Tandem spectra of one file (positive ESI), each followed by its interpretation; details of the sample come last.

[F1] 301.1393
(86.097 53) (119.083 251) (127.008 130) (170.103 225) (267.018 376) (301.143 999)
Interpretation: Fragments with one fitting formula: 170.103 C6H12N5O+, 86.097 C5H12N+. Observed at 20.6 min.

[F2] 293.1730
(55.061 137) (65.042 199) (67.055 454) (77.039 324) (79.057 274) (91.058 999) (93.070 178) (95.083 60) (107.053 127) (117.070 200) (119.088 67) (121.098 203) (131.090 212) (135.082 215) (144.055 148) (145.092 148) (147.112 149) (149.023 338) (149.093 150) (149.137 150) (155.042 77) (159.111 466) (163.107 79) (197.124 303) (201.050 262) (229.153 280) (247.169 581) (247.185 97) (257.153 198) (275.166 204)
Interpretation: Tentative composition C17H25O4+. Observed at 20.6 min.

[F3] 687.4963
(339.207 100) (354.231 35) (355.207 35) (355.244 999) (356.254 120) (357.246 147)[C23H33O3+]
Interpretation: C36H72NaO10+; most likely C18H36O5 as [2M+Na]+. No structure assigned. This ion alone may not settle the call. Estimated probability 0.77. Observed at 20.8 min.

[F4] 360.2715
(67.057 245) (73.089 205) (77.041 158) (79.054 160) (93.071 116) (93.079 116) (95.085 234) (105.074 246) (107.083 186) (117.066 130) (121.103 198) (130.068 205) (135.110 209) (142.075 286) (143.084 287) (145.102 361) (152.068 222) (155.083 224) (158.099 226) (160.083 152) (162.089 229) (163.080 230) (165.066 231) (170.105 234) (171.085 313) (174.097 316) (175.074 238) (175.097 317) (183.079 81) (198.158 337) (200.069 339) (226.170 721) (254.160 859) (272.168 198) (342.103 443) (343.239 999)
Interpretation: Fragments with one fitting formula: 145.102 C11H13+, 95.085 C7H11+, 93.071 C7H9+, 79.054 C6H7+. Observed at 20.7 min.

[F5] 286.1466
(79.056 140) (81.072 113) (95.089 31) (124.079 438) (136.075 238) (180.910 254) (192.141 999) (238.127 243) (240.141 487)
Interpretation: C14H24NO3S+; most likely C14H23NO3S as [M+H]+. No structure assigned. Observed at 21.0 min.

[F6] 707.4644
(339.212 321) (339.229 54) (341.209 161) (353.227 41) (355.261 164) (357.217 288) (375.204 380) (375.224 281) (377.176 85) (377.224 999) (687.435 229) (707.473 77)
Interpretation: Candidate ion formulas, none certain: C40H68O8P+ (score 0.23, explains 100%). Observed at 20.8 min.

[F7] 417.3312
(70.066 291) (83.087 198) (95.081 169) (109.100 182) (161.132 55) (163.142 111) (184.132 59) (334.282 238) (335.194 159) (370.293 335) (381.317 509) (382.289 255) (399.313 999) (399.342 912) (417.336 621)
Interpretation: Fragments with one fitting formula: 83.087 C6H11+, 70.066 C4H8N+. Commonly read as 70.066 (proline immonium), though other structures fit. Observed at 21.1 min.

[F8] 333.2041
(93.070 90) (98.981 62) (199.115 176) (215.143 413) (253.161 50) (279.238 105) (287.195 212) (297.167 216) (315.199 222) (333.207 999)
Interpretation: Tentative composition C20H29O4+. Observed at 20.6 min.

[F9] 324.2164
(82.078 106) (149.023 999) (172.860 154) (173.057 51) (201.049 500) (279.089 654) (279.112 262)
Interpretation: C18H30NO4+; most likely C18H26O4 as [M+NH4]+. No structure assigned. Much of the strong signal is not assigned to this ion. Observed at 21.0 min.

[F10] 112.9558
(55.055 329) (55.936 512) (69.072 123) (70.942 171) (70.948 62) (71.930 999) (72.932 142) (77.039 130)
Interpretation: Not annotated. Observed at 20.8 min.

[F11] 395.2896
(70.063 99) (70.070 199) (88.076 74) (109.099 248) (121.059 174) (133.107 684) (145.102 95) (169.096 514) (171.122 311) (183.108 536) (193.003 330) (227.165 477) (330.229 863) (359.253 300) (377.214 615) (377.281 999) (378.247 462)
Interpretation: Precursor loses H2O to 377.281. Fragments with one fitting formula: 145.102 C11H13+, 88.076 C4H10NO+. Observed at 21.0 min.

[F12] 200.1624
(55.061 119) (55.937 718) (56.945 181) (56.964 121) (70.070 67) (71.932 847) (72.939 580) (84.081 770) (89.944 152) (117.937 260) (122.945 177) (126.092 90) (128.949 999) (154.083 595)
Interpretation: Fragments with one fitting formula: 126.092 C7H12NO+. Observed at 20.6 min.

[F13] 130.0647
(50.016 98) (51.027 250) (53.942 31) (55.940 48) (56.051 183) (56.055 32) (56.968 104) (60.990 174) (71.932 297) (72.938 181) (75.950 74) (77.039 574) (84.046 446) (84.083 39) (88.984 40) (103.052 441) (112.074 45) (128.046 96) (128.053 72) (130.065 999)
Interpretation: Tentative composition C9H8N+. This spectrum alone may not be enough to confirm it. Much of the strong signal is not assigned to this ion. Observed at 20.9 min.

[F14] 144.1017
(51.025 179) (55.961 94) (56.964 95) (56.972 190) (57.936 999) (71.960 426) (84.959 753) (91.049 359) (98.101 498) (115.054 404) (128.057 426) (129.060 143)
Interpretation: Tentative composition C7H14NO2+. Much of the strong signal is not assigned to this ion. Observed at 21.0 min.

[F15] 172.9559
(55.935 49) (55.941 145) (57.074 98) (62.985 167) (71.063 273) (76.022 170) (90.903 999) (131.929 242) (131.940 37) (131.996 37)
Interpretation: Reads as inorganic or metal-containing ion. Estimated probability 0.80. Observed at 21.1 min.

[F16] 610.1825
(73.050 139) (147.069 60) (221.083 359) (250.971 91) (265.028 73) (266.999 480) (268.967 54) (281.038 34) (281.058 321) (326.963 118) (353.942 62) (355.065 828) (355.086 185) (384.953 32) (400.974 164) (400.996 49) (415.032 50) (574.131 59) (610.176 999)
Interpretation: Reads as siloxane background ion. Estimated probability 0.95. Observed at 20.9 min.

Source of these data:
Source given for the study: vinegar
MS platform: Agilent 5977B,  TripleTOF5600
Material: commercial vinegar
Study: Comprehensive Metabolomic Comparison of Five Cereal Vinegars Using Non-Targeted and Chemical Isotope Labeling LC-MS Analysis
Keywords: GC-MS, LC-MS
